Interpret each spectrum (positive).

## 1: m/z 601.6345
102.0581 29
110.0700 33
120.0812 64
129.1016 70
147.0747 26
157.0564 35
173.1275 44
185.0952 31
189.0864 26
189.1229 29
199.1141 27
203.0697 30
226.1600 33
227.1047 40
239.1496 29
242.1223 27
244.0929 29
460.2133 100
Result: Fragments with one fitting formula: 147.0747 C5H11N2O3+. Elutes at 229 s.

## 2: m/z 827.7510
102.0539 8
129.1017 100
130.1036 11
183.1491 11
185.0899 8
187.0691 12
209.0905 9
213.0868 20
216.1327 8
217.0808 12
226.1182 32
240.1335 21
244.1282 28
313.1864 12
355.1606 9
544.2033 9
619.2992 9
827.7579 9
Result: Fragments with one fitting formula: 102.0539 C4H8NO2+. Elutes at 221 s.

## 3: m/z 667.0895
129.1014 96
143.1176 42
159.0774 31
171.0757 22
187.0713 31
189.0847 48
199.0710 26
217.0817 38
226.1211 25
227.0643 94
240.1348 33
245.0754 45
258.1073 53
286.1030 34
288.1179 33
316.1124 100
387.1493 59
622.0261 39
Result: Neutral losses: C2H7N to 622.0261. Fragments with one fitting formula: 143.1176 C7H15N2O+. Ranked ion formulas (unconfirmed): C19H25N8O15P2+ (score 0.35, explains 100%). Elutes at 219 s.

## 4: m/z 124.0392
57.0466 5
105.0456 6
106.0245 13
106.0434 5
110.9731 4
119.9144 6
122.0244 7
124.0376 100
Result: Best ion formula, uncertain: C6H6NO2+. Elutes at 22 s.

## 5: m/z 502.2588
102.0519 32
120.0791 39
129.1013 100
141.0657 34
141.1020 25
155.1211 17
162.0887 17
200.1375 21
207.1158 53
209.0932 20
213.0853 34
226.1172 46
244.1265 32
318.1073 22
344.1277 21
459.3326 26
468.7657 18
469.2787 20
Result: Fragments with one fitting formula: 141.1020 C7H13N2O+. Elutes at 241 s.

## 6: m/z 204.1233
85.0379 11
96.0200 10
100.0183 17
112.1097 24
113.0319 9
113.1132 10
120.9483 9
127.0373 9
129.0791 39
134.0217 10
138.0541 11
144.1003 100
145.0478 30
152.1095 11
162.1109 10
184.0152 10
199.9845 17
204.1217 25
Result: Main product ions: 162.1109 C7H16NO3+, 145.0478 C6H9O4+, 144.1003 C7H14NO2+, 138.0541 C7H8NO2+, 127.0373 C6H7O3+. Best ion formula, uncertain: C9H18NO4+. Estimated probability 0.57. Elutes at 20 s.

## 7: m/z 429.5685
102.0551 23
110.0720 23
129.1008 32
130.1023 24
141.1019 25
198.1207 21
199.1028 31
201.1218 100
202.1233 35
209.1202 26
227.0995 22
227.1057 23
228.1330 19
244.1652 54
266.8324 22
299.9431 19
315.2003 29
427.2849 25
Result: Fragments with one fitting formula: 141.1019 C7H13N2O+, 102.0551 C4H8NO2+. Elutes at 195 s.

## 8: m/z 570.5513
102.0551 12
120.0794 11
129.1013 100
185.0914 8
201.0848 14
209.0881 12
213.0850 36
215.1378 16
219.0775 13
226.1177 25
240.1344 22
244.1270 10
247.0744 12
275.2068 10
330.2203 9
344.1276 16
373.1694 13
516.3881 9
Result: Fragments with one fitting formula: 102.0551 C4H8NO2+. Elutes at 214 s.

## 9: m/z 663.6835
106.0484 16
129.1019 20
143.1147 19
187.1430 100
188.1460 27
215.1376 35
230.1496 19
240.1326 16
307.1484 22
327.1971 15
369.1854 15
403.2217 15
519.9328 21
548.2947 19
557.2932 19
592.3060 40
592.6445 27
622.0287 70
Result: Fragments with one fitting formula: 106.0484 C3H8NO3+. Elutes at 189 s.

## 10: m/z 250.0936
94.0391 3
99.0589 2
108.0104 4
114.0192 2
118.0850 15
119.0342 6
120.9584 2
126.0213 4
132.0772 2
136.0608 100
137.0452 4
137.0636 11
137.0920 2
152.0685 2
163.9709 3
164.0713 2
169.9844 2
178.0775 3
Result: Peaks explained: 137.0452 C5H5N4O+, 136.0608 C5H6N5+, 119.0342 C5H3N4+. Ion C10H12N5O3+, likely [M+H]+ of C10H11N5O3; structure open. Estimated probability 0.90. Elutes at 28 s.
Candidates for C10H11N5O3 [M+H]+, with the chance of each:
  Nc1ncnc2c1ncn2C1OC(CO)C2OC21: 9%
  2-(6-aminopurin-9-yl)-5-methylideneoxolane-3,4-diol, C=C1OC(n2cnc3c(N)ncnc32)C(O)C1O: 6%
  something else: 85%

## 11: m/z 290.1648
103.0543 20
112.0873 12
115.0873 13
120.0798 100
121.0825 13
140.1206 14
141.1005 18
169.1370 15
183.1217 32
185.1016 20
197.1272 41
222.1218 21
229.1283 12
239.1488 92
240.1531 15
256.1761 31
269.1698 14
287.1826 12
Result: Neutral losses: H2S to 256.1761. Fragments with one fitting formula: 103.0543 C8H7+. Elutes at 141 s.

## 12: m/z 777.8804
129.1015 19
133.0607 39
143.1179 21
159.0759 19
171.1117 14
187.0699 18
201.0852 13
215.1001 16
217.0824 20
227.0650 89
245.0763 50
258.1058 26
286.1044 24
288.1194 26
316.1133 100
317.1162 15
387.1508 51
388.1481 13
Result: Fragments with one fitting formula: 143.1179 C7H15N2O+. Elutes at 225 s.

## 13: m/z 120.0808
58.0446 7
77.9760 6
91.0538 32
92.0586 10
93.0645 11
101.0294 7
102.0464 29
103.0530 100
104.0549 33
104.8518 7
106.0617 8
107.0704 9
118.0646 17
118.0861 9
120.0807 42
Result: Neutral losses: NH3 to 103.0530. Ion formula C8H10N+; adduct and structure open. This scan alone may not settle the call. Estimated probability 0.94. Elutes at 31 s.

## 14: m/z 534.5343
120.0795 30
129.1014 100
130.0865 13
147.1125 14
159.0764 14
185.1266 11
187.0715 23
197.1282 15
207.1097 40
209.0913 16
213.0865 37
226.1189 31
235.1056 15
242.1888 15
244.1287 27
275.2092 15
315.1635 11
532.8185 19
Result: Fragments with one fitting formula: 130.0865 C6H12NO2+. Elutes at 225 s.

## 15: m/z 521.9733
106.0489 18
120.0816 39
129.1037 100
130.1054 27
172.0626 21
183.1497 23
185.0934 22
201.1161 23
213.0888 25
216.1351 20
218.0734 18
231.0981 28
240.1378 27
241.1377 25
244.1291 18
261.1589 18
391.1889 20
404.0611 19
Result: Fragments with one fitting formula: 106.0489 C3H8NO3+. Elutes at 218 s.

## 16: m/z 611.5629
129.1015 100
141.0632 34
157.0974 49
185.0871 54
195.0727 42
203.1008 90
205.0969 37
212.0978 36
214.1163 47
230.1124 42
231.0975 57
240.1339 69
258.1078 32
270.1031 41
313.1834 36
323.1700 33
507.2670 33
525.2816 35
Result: No confident match or formula. Elutes at 193 s.

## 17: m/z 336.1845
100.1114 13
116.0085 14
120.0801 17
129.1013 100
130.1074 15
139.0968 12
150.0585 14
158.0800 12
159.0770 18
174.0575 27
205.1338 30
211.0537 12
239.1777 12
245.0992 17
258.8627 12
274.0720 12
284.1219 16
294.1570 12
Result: Fragments with one fitting formula: 100.1114 C6H14N+. Elutes at 210 s.

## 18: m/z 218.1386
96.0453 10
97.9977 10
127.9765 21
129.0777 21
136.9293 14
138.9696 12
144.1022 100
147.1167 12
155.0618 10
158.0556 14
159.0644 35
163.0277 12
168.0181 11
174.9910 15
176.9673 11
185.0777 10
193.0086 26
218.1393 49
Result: Neutral losses: C3H9N to 159.0644. Main product ions: 159.0644 C7H11O4+, 144.1022 C7H14NO2+. Best ion formula, uncertain: C10H20NO4+. Elutes at 25 s.

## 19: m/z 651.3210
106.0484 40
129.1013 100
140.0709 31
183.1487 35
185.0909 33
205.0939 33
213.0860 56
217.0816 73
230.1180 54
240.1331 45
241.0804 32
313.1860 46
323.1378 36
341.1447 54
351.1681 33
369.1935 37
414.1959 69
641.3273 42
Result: Fragments with one fitting formula: 140.0709 C7H10NO2+, 106.0484 C3H8NO3+. Elutes at 182 s.

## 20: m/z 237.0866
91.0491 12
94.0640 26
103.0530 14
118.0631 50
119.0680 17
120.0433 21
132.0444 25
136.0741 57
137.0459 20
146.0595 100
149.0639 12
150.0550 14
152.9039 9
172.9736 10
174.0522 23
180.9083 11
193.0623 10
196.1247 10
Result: Main product ions: 146.0595 C9H8NO+, 136.0741 C8H10NO+, 132.0444 C8H6NO+, 120.0433 C7H6NO+, 118.0631 C8H8N+, 94.0640 C6H8N+. Likely Formylkynurenine, NC(CC(=O)c1ccccc1NC=O)C(=O)O (C11H12N2O4, [M+H]+). Estimated probability 0.80. Elutes at 37 s.
Candidates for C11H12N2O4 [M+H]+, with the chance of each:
  Formylkynurenine, NC(CC(=O)c1ccccc1NC=O)C(=O)O: 80%
  4-(2-aminophenyl)-2-formamido-4-oxobutanoic acid, Nc1ccccc1C(=O)CC(NC=O)C(=O)O: 13%
  something else: 7%

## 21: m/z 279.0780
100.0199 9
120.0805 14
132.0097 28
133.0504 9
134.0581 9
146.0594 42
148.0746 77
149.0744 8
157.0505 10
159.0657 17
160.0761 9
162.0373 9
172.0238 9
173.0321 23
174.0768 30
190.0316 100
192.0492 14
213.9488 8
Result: Likely O=C(O)C1CSC(Cc2c[nH]c3ccc(O)cc23)N1 (C13H14N2O3S, [M+H]+). Likely class: Carboxylic acids and derivatives. Estimated probability 0.70. Elutes at 65 s.
Candidates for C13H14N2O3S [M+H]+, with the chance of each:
  O=C(O)C1CSC(Cc2c[nH]c3ccc(O)cc23)N1: 70%
  something else: 30%

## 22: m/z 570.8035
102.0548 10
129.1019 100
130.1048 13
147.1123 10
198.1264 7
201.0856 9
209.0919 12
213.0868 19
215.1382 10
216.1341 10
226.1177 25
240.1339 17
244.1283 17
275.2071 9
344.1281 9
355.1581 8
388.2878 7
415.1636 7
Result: Fragments with one fitting formula: 102.0548 C4H8NO2+. Elutes at 216 s.

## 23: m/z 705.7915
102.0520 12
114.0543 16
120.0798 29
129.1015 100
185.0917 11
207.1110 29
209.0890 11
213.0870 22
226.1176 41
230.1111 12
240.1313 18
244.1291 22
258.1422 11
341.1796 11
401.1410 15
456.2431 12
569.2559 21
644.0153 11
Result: Fragments with one fitting formula: 114.0543 C5H8NO2+. Elutes at 234 s.

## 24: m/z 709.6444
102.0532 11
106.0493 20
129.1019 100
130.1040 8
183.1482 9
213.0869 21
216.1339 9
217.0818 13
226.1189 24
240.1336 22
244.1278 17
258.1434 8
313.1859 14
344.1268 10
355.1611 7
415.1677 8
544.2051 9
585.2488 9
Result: Fragments with one fitting formula: 106.0493 C3H8NO3+, 102.0532 C4H8NO2+. Ranked ion formulas (unconfirmed): C43H85N2O5+ (score 0.31, explains 84%). Elutes at 222 s.

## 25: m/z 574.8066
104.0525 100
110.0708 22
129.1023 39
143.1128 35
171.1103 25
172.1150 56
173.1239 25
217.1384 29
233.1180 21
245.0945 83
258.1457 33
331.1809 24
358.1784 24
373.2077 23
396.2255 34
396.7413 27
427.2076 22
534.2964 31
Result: Unknown. Elutes at 233 s.

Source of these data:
Source: Mus musculus
Mass spectrometer: maXis
Preparation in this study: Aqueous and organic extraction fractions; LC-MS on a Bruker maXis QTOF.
Extract: aqueous
Study: Mouse dataset
Repository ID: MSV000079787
